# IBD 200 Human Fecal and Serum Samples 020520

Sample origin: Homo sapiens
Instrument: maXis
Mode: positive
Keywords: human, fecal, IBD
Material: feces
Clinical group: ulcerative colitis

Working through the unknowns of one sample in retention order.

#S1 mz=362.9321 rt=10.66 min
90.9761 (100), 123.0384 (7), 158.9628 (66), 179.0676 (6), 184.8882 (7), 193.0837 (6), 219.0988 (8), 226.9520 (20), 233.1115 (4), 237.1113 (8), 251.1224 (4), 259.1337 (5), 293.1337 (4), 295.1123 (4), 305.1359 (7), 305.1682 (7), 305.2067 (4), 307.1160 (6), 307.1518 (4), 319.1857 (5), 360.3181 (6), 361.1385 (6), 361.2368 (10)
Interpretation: Likely salt cluster ion: C2H9O10SNa6+.

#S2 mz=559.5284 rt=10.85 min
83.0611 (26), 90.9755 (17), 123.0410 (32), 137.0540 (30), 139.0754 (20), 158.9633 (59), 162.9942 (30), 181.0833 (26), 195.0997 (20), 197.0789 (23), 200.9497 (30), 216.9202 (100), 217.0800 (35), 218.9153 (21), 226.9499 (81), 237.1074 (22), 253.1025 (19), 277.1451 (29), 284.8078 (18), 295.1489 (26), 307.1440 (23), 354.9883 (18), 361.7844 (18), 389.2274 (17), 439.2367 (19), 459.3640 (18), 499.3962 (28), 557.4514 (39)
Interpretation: Reads as inorganic or metal-containing ion. This scan alone may not settle the call.

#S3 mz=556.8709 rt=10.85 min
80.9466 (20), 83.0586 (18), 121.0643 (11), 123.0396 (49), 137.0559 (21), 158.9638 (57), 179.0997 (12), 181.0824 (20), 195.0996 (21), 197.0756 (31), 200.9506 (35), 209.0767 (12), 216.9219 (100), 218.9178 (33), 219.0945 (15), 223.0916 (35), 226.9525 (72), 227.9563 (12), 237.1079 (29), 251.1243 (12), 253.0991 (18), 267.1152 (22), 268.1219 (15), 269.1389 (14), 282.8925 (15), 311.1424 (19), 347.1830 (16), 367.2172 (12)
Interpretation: Reads as inorganic or metal-containing ion. This scan alone may not settle the call.

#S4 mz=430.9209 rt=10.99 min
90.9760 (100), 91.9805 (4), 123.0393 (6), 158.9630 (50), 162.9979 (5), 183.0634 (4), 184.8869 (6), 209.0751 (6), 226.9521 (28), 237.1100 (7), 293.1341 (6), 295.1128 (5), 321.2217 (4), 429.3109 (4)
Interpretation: Likely salt cluster ion: C6H6O12Na7+.

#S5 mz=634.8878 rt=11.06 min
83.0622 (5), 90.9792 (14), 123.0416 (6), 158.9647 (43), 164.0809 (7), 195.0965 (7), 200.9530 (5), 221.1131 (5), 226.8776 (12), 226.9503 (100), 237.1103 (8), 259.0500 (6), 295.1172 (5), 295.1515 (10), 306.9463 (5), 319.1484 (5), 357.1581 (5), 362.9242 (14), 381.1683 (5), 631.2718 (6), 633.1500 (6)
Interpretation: Reads as inorganic or metal-containing ion.

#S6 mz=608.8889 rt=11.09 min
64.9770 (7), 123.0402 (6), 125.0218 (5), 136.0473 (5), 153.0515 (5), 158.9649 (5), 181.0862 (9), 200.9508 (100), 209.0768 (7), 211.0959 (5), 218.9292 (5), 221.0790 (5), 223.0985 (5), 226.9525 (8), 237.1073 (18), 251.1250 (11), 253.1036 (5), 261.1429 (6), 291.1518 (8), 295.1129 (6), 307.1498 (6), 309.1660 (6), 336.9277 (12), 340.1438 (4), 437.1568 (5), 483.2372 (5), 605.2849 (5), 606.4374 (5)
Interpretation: Reads as inorganic or metal-containing ion. This scan alone may not settle the call.

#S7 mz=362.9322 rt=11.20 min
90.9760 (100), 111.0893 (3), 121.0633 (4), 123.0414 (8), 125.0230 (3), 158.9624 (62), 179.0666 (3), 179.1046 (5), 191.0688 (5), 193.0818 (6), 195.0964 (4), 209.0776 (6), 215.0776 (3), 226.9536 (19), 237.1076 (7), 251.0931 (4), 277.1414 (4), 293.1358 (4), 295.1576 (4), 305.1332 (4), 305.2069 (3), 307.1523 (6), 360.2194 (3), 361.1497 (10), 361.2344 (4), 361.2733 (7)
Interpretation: Reads as inorganic or metal-containing ion.

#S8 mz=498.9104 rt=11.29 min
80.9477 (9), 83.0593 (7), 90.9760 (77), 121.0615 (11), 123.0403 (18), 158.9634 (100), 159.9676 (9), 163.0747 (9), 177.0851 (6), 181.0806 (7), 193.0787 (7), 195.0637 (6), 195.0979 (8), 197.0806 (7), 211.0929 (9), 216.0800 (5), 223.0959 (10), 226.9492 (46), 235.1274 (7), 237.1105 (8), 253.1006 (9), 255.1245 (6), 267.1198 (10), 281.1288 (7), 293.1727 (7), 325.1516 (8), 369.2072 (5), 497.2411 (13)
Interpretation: Reads as inorganic or metal-containing ion.

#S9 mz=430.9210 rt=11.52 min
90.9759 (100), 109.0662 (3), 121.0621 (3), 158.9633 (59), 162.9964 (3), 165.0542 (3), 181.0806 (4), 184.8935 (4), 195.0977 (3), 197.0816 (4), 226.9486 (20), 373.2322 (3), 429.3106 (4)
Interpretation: Likely salt cluster ion: C6H6O12Na7+.

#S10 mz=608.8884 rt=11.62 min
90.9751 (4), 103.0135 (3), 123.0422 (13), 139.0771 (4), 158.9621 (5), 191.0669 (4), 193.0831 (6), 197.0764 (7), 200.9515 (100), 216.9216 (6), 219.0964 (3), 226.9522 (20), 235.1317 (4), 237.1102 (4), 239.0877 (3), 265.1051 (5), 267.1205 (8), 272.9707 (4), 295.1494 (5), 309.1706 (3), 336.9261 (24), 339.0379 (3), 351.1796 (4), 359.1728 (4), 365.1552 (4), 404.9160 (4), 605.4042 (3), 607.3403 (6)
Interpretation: Reads as inorganic or metal-containing ion. This scan alone may not settle the call.

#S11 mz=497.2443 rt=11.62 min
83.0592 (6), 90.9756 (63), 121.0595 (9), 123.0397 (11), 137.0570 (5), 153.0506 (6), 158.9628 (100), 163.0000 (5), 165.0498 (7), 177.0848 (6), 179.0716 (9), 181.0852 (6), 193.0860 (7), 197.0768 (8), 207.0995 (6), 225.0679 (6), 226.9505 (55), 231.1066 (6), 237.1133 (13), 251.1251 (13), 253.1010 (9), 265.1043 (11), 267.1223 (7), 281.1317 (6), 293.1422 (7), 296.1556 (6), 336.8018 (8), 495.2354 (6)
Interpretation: Likely magnesium adduct ion: MgC18H39N3O11+.

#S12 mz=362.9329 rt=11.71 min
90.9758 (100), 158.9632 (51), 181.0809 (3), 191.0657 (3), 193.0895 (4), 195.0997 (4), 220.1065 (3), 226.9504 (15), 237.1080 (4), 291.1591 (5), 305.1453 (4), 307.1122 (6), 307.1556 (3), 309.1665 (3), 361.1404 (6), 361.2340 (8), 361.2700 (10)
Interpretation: Reads as inorganic or metal-containing ion.

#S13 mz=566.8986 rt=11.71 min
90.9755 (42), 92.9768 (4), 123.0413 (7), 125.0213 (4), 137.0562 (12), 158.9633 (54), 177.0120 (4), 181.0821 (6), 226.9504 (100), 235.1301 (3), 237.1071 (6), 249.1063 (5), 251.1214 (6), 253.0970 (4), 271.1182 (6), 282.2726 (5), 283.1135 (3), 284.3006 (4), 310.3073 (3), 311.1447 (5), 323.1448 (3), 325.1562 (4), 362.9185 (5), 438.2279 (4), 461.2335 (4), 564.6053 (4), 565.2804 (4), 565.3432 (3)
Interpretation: Reads as inorganic or metal-containing ion.

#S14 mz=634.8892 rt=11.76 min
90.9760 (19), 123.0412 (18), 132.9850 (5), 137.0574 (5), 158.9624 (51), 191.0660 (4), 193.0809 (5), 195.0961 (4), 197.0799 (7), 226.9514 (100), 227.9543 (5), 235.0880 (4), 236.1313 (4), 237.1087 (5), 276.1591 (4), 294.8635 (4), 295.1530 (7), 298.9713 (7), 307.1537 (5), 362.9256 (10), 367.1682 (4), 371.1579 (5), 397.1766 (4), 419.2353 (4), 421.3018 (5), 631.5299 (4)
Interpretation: Reads as inorganic or metal-containing ion.

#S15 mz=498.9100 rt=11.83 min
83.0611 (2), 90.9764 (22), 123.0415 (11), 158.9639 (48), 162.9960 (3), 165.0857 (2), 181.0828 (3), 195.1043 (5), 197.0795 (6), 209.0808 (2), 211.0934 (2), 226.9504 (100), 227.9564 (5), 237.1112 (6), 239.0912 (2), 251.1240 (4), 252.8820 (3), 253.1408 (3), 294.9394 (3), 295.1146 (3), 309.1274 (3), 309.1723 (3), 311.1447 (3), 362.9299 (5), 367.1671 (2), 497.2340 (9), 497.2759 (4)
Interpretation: Reads as inorganic or metal-containing ion. This scan alone may not settle the call.

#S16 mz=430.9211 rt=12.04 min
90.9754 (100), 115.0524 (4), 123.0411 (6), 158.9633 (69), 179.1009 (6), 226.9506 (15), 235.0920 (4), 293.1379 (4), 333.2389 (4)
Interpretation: Reads as inorganic or metal-containing ion.

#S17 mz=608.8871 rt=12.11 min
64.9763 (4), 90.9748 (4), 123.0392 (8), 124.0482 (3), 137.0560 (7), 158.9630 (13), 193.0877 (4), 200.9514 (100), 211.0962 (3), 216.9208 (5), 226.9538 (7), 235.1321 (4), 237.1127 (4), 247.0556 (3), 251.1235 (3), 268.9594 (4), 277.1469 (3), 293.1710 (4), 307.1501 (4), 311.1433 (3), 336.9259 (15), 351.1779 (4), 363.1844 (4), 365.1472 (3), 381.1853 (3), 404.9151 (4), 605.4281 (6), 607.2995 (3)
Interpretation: Reads as inorganic or metal-containing ion. This scan alone may not settle the call.

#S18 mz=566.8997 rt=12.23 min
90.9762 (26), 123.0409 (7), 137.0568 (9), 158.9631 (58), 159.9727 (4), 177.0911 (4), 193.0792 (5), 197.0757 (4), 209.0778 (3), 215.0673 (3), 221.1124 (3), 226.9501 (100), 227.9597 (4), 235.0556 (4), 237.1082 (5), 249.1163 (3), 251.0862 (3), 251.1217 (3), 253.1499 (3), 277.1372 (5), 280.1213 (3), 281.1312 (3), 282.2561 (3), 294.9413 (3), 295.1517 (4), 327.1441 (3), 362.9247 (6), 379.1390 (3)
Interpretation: Reads as inorganic or metal-containing ion.

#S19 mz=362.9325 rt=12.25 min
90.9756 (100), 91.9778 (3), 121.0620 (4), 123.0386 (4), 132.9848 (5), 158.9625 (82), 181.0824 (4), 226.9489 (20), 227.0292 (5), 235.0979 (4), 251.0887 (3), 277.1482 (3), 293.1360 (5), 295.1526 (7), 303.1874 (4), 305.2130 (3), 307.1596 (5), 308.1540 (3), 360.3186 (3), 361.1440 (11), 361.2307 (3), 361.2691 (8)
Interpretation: Reads as inorganic or metal-containing ion.
